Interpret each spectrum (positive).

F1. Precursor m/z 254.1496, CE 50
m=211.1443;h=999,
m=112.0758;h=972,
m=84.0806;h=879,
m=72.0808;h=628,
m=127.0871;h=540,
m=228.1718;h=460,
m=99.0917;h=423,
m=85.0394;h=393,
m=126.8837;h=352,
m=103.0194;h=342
Tentative composition C12H20N3O3+. Confidence 0.78. tR 18.4 min.
Annotated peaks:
72.0808 = C4H10N+
84.0806 = C5H10N+
85.0394 = C3H5N2O+
99.0917 = C5H11N2+
112.0758 = C6H10NO+
127.0871 = C6H11N2O+
211.1443 = C11H19N2O2+

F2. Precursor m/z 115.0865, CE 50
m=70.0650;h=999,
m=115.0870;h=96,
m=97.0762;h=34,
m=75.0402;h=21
The ion is C5H11N2O+. Likely class: Carboxylic acids and derivatives. Confidence 1.00. tR 18.4 min.
Annotated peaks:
70.0650 = C4H8N+
115.0870 = precursor
Ranked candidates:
Ornithine, NCCCC(N)C(=O)O as [M+H-H2O]+ (0.30)
prolinamide, NC(=O)C1CCCN1 as [M+H]+ (0.05)
3-aminopiperidin-2-one, NC1CCCNC1=O as [M+H]+ (0.03)
not listed (0.62)

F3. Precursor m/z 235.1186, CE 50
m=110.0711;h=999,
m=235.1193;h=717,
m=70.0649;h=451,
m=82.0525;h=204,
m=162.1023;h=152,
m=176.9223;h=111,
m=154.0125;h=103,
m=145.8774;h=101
[M+H]+ of C11H14N4O2, probably Cyclo(his-pro), O=C1C(Cc2cnc[nH]2)N=C(O)C2CCCN12. Likely class: Carboxylic acids and derivatives. Confidence 0.84. tR 18.4 min.
Annotated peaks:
70.0649 = C4H8N+ pyrrolinium (proline/pyrrolidine immonium)
110.0711 = C5H8N3+ histidine immonium
162.1023 = C9H12N3+
235.1193 = precursor
Ranked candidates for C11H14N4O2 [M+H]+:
Cyclo(his-pro), O=C1C(Cc2cnc[nH]2)N=C(O)C2CCCN12 (0.84)
not listed (0.16)

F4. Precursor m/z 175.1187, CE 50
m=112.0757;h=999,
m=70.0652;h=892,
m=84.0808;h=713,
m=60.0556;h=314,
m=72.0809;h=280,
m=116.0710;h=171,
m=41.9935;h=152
[M+H]+ of C6H14N4O2, probably Arginine, NC(N)=NCCCC(N)C(=O)O. Likely class: Carboxylic acids and derivatives. Confidence 0.78. The spectrum may be mixed. tR 18.4 min.
Annotated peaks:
70.0652 = C4H8N+
72.0809 = C4H10N+
84.0808 = C5H10N+
116.0710 = C5H10NO2+ from *CCCC(N)C(=O)O
Ranked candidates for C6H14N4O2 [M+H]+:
Arginine, NC(N)=NCCCC(N)C(=O)O (0.78)
not listed (0.22)

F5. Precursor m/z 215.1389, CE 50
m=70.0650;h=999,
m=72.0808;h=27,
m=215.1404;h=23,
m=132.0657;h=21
[M+H]+ of C10H18N2O3; probably H-Pro-Val-OH, CC(C)C(NC(=O)C1CCCN1)C(=O)O or a near isomer. Likely class: Carboxylic acids and derivatives. Confidence 0.78. tR 18.4 min.
Annotated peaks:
70.0650 = C4H8N+
215.1404 = precursor
Ranked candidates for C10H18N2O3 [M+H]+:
H-Pro-Val-OH, CC(C)C(NC(=O)C1CCCN1)C(=O)O (0.78)
not listed (0.22)

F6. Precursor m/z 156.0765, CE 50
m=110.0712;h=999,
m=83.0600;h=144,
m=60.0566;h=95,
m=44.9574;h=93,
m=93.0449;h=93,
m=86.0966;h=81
[M+H]+ of C6H9N3O2, probably histidine, NC(Cc1c[nH]cn1)C(=O)O. Likely class: Carboxylic acids and derivatives. Confidence 0.87. tR 18.4 min.
Annotated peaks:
83.0600 = C4H7N2+ from *Cc1c[nH]cn1
93.0449 = C5H5N2+
110.0712 = C5H8N3+ histidine immonium
Ranked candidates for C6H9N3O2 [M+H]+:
histidine, NC(Cc1c[nH]cn1)C(=O)O (0.87)
not listed (0.13)

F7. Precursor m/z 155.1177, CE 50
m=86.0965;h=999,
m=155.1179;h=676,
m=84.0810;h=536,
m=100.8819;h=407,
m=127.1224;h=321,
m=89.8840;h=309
Ion C8H15N2O+, likely [M+H]+ of C8H14N2O; structure open. Confidence 0.79. tR 18.4 min.
Annotated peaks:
84.0810 = C5H10N+
86.0965 = C5H12N+
127.1224 = C7H15N2+
155.1179 = precursor
Ranked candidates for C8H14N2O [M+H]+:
2,4-dimethyl-4-propyl-1H-imidazol-5-one, CCCC1(C)N=C(C)NC1=O (0.10)
1-methyl-2-methylidene-5-propan-2-ylimidazolidin-4-one, C=C1NC(=O)C(C(C)C)N1C (0.03)
not listed (0.87)

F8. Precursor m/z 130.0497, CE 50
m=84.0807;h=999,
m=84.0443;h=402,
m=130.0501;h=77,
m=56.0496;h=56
The ion is C5H8NO3+. Much of the strong signal is not assigned to this ion. The spectrum may be mixed. tR 18.4 min.

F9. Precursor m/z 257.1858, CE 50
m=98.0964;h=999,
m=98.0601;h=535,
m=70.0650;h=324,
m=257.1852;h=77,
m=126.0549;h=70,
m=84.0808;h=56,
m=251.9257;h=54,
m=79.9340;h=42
Tentative composition C13H25N2O3+. Confidence 0.83. The spectrum may be mixed. tR 18.4 min.
Annotated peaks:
70.0650 = C4H8N+
84.0808 = C5H10N+
98.0601 = C5H8NO+
98.0964 = C6H12N+
126.0549 = C6H8NO2+
257.1852 = precursor

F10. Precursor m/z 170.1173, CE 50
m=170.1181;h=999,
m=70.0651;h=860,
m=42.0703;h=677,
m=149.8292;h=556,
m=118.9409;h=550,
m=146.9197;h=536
Ion C9H16NO2+, likely [M+H]+ of C9H15NO2; structure open. Much of the strong signal is not assigned to this ion. tR 18.4 min.

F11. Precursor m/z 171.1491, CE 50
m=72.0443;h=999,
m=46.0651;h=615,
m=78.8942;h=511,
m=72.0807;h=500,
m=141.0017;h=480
Ion C9H19N2O+, likely [M+H]+ of C9H18N2O; structure open. Confidence 0.83. tR 18.4 min.
Annotated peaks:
46.0651 = C2H8N+
72.0443 = C3H6NO+
72.0807 = C4H10N+

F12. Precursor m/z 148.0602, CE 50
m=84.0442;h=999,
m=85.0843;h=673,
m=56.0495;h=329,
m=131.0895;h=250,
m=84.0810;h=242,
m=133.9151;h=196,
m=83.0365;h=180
[M+H]+ of C5H9NO4, probably glutamic acid, NC(CCC(=O)O)C(=O)O. Likely class: Carboxylic acids and derivatives. Confidence 0.88. The spectrum may be mixed. tR 18.4 min.
Annotated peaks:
56.0495 = C3H6N+
84.0442 = C4H6NO+
Ranked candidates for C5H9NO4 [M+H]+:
glutamic acid, NC(CCC(=O)O)C(=O)O (0.88)
not listed (0.12)

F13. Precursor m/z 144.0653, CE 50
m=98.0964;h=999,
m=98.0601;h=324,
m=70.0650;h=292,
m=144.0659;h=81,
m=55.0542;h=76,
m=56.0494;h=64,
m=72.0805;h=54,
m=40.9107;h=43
Ion C6H10NO3+, likely [M+H]+ of C6H9NO3; structure open. Much of the strong signal is not assigned to this ion. The spectrum may be mixed. tR 18.3 min.

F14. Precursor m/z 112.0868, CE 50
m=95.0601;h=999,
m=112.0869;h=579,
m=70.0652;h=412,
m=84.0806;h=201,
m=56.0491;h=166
Ion C5H10N3+, likely [M+H]+ of C5H9N3; structure open. Confidence 0.84. tR 18.4 min.
Annotated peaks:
56.0491 = C3H6N+
70.0652 = C4H8N+
95.0601 = C5H7N2+
112.0869 = precursor

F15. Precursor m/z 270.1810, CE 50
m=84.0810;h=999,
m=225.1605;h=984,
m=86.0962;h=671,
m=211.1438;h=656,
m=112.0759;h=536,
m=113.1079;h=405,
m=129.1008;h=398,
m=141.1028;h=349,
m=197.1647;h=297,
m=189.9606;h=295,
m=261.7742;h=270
Tentative composition C13H24N3O3+. Confidence 0.58. tR 18.4 min.
Annotated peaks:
84.0810 = C5H10N+
86.0962 = C5H12N+
112.0759 = C6H10NO+
113.1079 = C6H13N2+
141.1028 = C7H13N2O+
197.1647 = C11H21N2O+
211.1438 = C11H19N2O2+
225.1605 = C12H21N2O2+

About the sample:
MS platform: Thermo Orbitrap Exploris 240
This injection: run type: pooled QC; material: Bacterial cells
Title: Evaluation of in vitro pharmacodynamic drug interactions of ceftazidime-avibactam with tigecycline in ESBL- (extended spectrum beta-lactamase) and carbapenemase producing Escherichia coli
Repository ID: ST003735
